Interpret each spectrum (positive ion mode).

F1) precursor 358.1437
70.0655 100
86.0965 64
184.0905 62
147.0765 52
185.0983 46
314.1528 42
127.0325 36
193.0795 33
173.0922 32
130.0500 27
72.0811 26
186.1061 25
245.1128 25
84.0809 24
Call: Candidate ion formulas, none certain: C15H24N3O5S+, score 0.09. Mass differences fit CO2 to 314.1528. Low-mass fragments fit 147.0765 C5H11N2O3+, 130.0500 C5H8NO3+, 86.0965 C5H12N+, 84.0809 C5H10N+, 72.0811 C4H10N+, 70.0655 C4H8N+. RT 28 s.

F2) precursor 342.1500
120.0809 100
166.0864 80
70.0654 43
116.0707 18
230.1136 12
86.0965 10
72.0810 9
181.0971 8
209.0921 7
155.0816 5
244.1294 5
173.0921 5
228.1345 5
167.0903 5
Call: Candidate ion formulas, none certain: C11H24N3O9+, score 0.13. Low-mass fragments fit 120.0809 C8H10N+, 116.0707 C5H10NO2+, 86.0965 C5H12N+, 72.0810 C4H10N+, 70.0654 C4H8N+. RT 30 s.

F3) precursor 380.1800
86.0966 100 C5H12N+
70.0655 89 C4H8N+
233.1312 85
180.1022 67 C10H14NO2+
120.0809 63 C8H10N+
74.0604 62 C3H8NO+
169.1338 54 C9H17N2O+
217.1187 40 C9H17N2O4+ (loss of C9H9NO2)
261.1261 37 C17H15N3+•
128.1071 32 C7H14NO+
136.0759 28 C8H10NO+
56.0500 27 C3H6N+
72.0811 26 C4H10N+
166.0534 25 C11H6N2+•
Call: Likely formula C18H25N3O6 ([M+H]+, ion C18H26N3O6+). This scan alone may not settle the call. RT 32 s.
Ranked candidates for C18H25N3O6 [M+H]+: Tyr-Pro-Thr, CC(O)C(NC(=O)C1CCCN1C(=O)C(N)Cc1ccc(O)cc1)C(=O)O 0.35; Thr-Pro-Tyr, CC(O)C(N)C(=O)N1CCCC1C(=O)NC(Cc1ccc(O)cc1)C(=O)O 0.03; none of these 0.62

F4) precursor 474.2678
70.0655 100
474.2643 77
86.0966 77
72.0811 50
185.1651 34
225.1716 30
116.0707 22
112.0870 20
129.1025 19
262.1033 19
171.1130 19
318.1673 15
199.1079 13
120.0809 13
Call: Low-mass fragments fit 120.0809 C8H10N+, 116.0707 C5H10NO2+, 86.0966 C5H12N+, 72.0811 C4H10N+, 70.0655 C4H8N+. RT 32 s.

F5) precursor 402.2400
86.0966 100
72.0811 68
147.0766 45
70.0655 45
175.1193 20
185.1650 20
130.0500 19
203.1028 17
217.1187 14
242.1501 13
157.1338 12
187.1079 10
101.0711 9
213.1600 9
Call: Low-mass fragments fit 147.0766 C5H11N2O3+, 130.0500 C5H8NO3+, 101.0711 C4H9N2O+, 86.0966 C5H12N+, 72.0811 C4H10N+, 70.0655 C4H8N+. RT 32 s.

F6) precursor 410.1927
136.0759 100 C8H10NO+
235.1444 49 C13H19N2O2+ (loss of C6H9NO5)
72.0811 24 C4H10N+
86.0966 21 C5H12N+
120.0809 18 C8H10N+
249.1599 17 C14H21N2O2+ (loss of C5H7NO5)
263.1389 12 C14H19N2O3+ (loss of C5H9NO4)
148.0607 8 C5H10NO4+
247.1289 7 C10H19N2O5+ (loss of C9H9NO2)
137.0795 5
70.0655 4 C4H8N+
128.1071 4 C7H14NO+
236.1479 4
191.1178 3
Call: Likely formula C19H27N3O7 ([M+H]+, ion C19H28N3O7+). Class: Polypeptides. RT 34 s.
Ranked candidates for C19H27N3O7 [M+H]+: Val-Tyr-Glu, CC(C)C(N)C(=O)NC(Cc1ccc(O)cc1)C(=O)NC(CCC(=O)O)C(=O)O 0.14; Tyr-Val-Glu, CC(C)C(NC(=O)C(N)Cc1ccc(O)cc1)C(=O)NC(CCC(=O)O)C(=O)O 0.03; none of these 0.83

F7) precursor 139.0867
139.0869 100 C7H11N2O+ (precursor)
122.0603 18 C7H8NO+ (loss of NH3)
70.0656 14 C4H8N+ (loss of C3H3NO)
120.0811 13
94.0653 8 C6H8N+ (loss of CH3NO)
116.9659 7
56.9653 7
124.0633 6
96.0809 6 C6H10N+ (loss of HNCO)
79.0546 3 C6H7+ (loss of CH4N2O)
111.0920 3 C6H11N2+ (loss of CO)
65.0608 2
112.0759 2 C6H10NO+ (loss of HCN)
93.0700 2
Call: Likely formula C7H10N2O ([M+H]+, ion C7H11N2O+). RT 35 s.
Ranked candidates for C7H10N2O [M+H]+: Pyracrimycin A, NC(=O)C=CC1=NCCC1 0.14; 6,6-dimethyl-1H-1,3-diazepin-7-one, CC1(C)C=CN=CNC1=O 0.03; none of these 0.83

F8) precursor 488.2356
86.0966 100 C5H12N+
116.0708 66 C5H10NO2+
70.0655 57 C4H8N+
373.1725 24 C15H25N4O7+ (loss of C5H9NO2)
72.0811 21 C4H10N+
201.1236 21 C9H17N2O3+
331.1616 19 C13H23N4O6+ (loss of C7H11NO3)
185.1650 15 C10H21N2O+
173.1289 15 C8H17N2O2+
155.0818 15 C7H11N2O2+
260.0876 11 C9H14N3O6+
129.1024 10 C6H13N2O+
213.1599 10 C11H21N2O2+
226.1192 9 C10H16N3O3+
Call: Likely formula C20H33N5O9 ([M+H]+, ion C20H34N5O9+). Class: Polypeptides. RT 36 s.
Ranked candidates for C20H33N5O9 [M+H]+: Ac-SDKP, CC(=O)NC(CO)C(=O)NC(CC(=O)O)C(=O)NC(CCCCN)C(=O)N1CCCC1C(=O)O 0.25; CC(C)CC(NC(=O)C(CC(=O)O)NC(=O)CNC(=O)C(N)CO)C(=O)N1CCCC1C(=O)O (in silico) 0.04; CC(C)CC(NC(=O)C(N)CO)C(=O)NCC(=O)NC(CC(=O)O)C(=O)N1CCCC1C(=O)O (in silico) 0.03; none of these 0.68

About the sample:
Source given for the study: environmental samples
MS platform: Q Exactive
Preparation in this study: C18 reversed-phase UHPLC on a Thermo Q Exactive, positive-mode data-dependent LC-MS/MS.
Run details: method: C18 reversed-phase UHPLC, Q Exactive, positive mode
Title: EMP 500 Metabolomics
